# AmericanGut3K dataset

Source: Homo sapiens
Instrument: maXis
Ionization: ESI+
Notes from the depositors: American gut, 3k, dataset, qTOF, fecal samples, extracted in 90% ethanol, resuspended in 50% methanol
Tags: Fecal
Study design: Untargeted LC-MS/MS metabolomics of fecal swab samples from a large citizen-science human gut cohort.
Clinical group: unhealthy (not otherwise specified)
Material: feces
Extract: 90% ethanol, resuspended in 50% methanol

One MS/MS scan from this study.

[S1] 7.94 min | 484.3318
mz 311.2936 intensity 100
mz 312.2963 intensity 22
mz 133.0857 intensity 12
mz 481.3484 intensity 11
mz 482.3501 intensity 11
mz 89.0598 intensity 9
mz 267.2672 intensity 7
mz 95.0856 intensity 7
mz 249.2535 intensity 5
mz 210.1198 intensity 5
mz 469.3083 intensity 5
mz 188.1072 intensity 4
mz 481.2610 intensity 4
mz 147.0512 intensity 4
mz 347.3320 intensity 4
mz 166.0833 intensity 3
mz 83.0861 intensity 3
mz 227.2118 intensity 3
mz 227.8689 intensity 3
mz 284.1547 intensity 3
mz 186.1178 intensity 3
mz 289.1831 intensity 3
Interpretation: By mass alone: 95.0856 C7H11+, 89.0598 C4H9O2+. No formula scored well. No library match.
